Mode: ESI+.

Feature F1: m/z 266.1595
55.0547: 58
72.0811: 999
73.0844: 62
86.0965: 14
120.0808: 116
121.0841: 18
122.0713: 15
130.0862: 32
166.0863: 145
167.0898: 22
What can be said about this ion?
Formula candidates: C11H24NO6+ (score 0.81, explains 76%). Under C11H24NO6+: fragments: 166.0863 C9H12NO2+, 55.0547 C4H7+. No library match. Eluted at 1.7 min.

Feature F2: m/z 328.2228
70.0654: 325 = C4H8N+
72.0811: 449 = C4H10N+
86.0965: 836 = C5H12N+
116.0706: 999 = C5H10NO2+
154.0321: 182
185.1648: 601 = C10H21N2O+ (C6H9NO3 lost)
196.0427: 154
213.1599: 256 = C11H21N2O2+ (C5H9NO2 lost)
222.0585: 242
239.0848: 177
Annotation?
Tentatively Leu-Val-Pro, CC(C)CC(N)C(=O)NC(C(=O)N1CCCC1C(=O)O)C(C)C or a related isomer (C16H29N3O4, [M+H]+). Eluted at 1.7 min.
Ranked candidates for C16H29N3O4 [M+H]+: Ile-Val-Pro, CCC(C)C(N)C(=O)NC(C(=O)N1CCCC1C(=O)O)C(C)C, p=0.10; Val-Ile-Pro, CCC(C)C(NC(=O)C(N)C(C)C)C(=O)N1CCCC1C(=O)O, p=0.08; Leu-Val-Pro, CC(C)CC(N)C(=O)NC(C(=O)N1CCCC1C(=O)O)C(C)C, p=0.06; Val-Leu-Pro, CC(C)CC(NC(=O)C(N)C(C)C)C(=O)N1CCCC1C(=O)O, p=0.04; other, p=0.72

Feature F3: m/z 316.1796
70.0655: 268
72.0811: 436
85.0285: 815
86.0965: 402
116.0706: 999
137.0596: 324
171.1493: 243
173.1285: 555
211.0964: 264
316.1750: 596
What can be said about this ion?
By mass alone: 116.0706 C5H10NO2+, 86.0965 C5H12N+, 85.0285 C4H5O2+, 72.0811 C4H10N+, 70.0655 C4H8N+. Formula: undetermined. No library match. Eluted at 1.7 min.

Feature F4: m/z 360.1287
72.0811: 195
86.0965: 481
121.0647: 219 = C8H9O+
132.1019: 139
141.0181: 153 = C6H5O4+
149.0598: 999 = C9H9O2+
183.1130: 120
184.0368: 123 = C8H8O5+•
301.1150: 132 = C13H19NO7+•
341.1206: 117
What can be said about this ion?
Tentative composition C15H22NO9+. Eluted at 1.7 min.

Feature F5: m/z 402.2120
70.0654: 646 = C4H8N+
72.0810: 459 = C4H10N+
84.0809: 271 = C5H10N+
86.0965: 651 = C5H12N+
116.0706: 233 = C5H10NO2+
123.1169: 257 = C9H15+
129.1023: 181
145.0496: 174 = C6H9O4+
202.1072: 999 = C9H16NO4+
402.2119: 373 = C19H32NO8+ precursor
What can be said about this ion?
Ion C19H32NO8+, likely [M+H]+ of C19H31NO8; structure open. Likely class: Carboxylic acids and derivatives. A better scan would help confirm this. Eluted at 1.7 min.
Ranked candidates for C19H31NO8 [M+H]+: CC1(C)CC(OC(=O)CCC(=O)O)CC(C)(C)N1CCOC(=O)CCC(=O)O (in silico), p=0.20; other, p=0.80

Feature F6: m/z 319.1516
125.0961: 207 = C8H13O+ (C6H6N6O2 lost)
173.1284: 73
231.0763: 103 = C12H11N2O3+ (C2H8N4 lost)
233.1396: 68 = C12H17N4O+ (C2H2N2O2 lost)
259.1186: 216 = C13H15N4O2+ (CH4N2O lost)
277.1291: 999 = C13H17N4O3+ (CH2N2 lost)
278.1319: 168
302.1239: 527 = C14H16N5O3+ (NH3 lost)
303.1269: 102
319.1522: 747 = C14H19N6O3+ precursor
Best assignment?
Tentative composition C14H19N6O3+. Eluted at 1.6 min.

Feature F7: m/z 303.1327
70.0655: 940 = C4H8N+
84.0809: 280 = C5H10N+
86.0965: 586 = C5H12N+
130.0864: 277 = C6H12NO2+ (C10H7NO2 lost)
137.0597: 403 = C8H9O2+ (C8H10N2O2 lost)
142.0176: 532
160.0282: 999
195.0916: 651 = C13H11N2+ (C3H8O4 lost)
285.1228: 840 = C16H17N2O3+ (H2O lost)
303.1325: 637 = C16H19N2O4+ precursor
Which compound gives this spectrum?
Tentative composition C16H19N2O4+. A better scan would help confirm this. Eluted at 1.7 min.

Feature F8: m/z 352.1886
70.0655: 196 = C4H8N+
72.0811: 147 = C4H10N+
84.0809: 209 = C5H10N+
86.0966: 999 = C5H12N+
136.0757: 208 = C8H10NO+
143.1179: 262 = C7H15N2O+
165.0546: 108 = C9H9O3+ (C8H17N3O2 lost)
171.1130: 120 = C8H15N2O2+ (C9H11NO3 lost)
182.0812: 249 = C9H12NO3+ (C8H14N2O2 lost)
352.1840: 110 = C17H26N3O5+ precursor
What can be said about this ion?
Tentatively Gly-Ile-Tyr, CCC(C)C(NC(=O)CN)C(=O)NC(Cc1ccc(O)cc1)C(=O)O or a related isomer (C17H25N3O5, [M+H]+). Eluted at 1.7 min.
Ranked candidates for C17H25N3O5 [M+H]+: Gly-Leu-Tyr, CC(C)CC(NC(=O)CN)C(=O)NC(Cc1ccc(O)cc1)C(=O)O, p=0.07; Gly-Ile-Tyr, CCC(C)C(NC(=O)CN)C(=O)NC(Cc1ccc(O)cc1)C(=O)O, p=0.06; Ile-Gly-Tyr, CCC(C)C(N)C(=O)NCC(=O)NC(Cc1ccc(O)cc1)C(=O)O, p=0.06; Leu-Gly-Tyr, CC(C)CC(N)C(=O)NCC(=O)NC(Cc1ccc(O)cc1)C(=O)O, p=0.05; other, p=0.76

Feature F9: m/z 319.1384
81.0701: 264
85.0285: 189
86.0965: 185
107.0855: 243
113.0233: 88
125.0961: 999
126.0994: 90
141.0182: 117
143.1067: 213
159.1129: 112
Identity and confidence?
Neutral losses: C6H8O6 to 143.1067. By mass alone: 159.1129 C7H15N2O2+, 113.0233 C5H5O3+, 107.0855 C8H11+, 86.0965 C5H12N+, 85.0285 C4H5O2+, 81.0701 C6H9+. Formula: undetermined. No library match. Eluted at 1.7 min.

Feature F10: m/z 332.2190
72.0811: 281 = C4H10N+
74.0604: 201 = C3H8NO+
84.0809: 176 = C5H10N+
86.0965: 478 = C5H12N+
101.0709: 266 = C4H9N2O+
116.0707: 167 = C5H10NO2+
173.1285: 999 = C8H17N2O2+ (C7H13NO3 lost)
187.1441: 936 = C9H19N2O2+ (C6H11NO3 lost)
201.1232: 265 = C9H17N2O3+ (C6H13NO2 lost)
215.1392: 220 = C10H19N2O3+ (C5H11NO2 lost)
Which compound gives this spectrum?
Ion C15H30N3O5+, likely [M+H]+ of C15H29N3O5; structure open. Eluted at 1.7 min.
Ranked candidates for C15H29N3O5 [M+H]+: Thr-Val-Leu, CC(C)CC(NC(=O)C(NC(=O)C(N)C(C)O)C(C)C)C(=O)O, p=0.20; Thr-Val-Ile, CCC(C)C(NC(=O)C(NC(=O)C(N)C(C)O)C(C)C)C(=O)O, p=0.14; other, p=0.66

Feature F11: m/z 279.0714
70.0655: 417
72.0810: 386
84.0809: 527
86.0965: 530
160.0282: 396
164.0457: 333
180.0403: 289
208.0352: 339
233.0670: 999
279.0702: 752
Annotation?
Neutral losses: CH2O2 to 233.0670. By mass alone: 72.0810 C4H10N+, 70.0655 C4H8N+. Formula: undetermined. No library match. Eluted at 1.7 min.

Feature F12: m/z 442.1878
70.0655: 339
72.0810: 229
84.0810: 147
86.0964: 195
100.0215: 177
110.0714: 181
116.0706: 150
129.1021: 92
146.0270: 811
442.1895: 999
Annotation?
By mass alone: 116.0706 C5H10NO2+, 86.0964 C5H12N+, 84.0810 C5H10N+, 72.0810 C4H10N+, 70.0655 C4H8N+. Formula: undetermined. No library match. Eluted at 1.6 min.

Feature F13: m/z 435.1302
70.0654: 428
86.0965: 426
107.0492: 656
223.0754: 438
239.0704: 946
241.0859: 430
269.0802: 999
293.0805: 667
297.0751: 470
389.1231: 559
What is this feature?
By mass alone: 86.0965 C5H12N+, 70.0654 C4H8N+. Formula candidates: C22H19N4O6+ (score 0.21, explains 97%). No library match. Eluted at 1.6 min.

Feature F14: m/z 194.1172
58.0656: 168 = C3H8N+ (C8H8O2 lost)
69.0702: 122 = C5H9+ (C6H7NO2 lost)
84.0808: 69 = C5H10N+ (C6H6O2 lost)
115.0753: 62 = C6H11O2+ (C5H5N lost)
123.0915: 129
135.0439: 562 = C8H7O2+ (C3H9N lost)
176.0699: 297
177.0545: 128
177.0741: 87
194.1174: 999 = C11H16NO2+ precursor
Identity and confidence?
Ion C11H16NO2+, likely [M+H]+ of C11H15NO2; structure open. Eluted at 1.6 min.

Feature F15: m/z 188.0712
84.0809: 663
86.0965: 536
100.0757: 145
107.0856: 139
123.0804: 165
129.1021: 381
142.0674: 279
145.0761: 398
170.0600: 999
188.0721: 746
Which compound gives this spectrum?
Neutral losses: H2O to 170.0600. Formula: undetermined. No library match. Eluted at 1.7 min.

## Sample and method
Sample origin: Mus musculus
Instrument: Q Exactive
Study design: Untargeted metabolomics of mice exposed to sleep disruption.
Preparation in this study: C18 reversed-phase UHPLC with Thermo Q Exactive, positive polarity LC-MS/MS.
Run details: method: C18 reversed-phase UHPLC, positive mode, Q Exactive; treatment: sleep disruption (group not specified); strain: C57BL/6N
Dataset: ONR MouseStudy
Keywords: Sleep disruption
Accession: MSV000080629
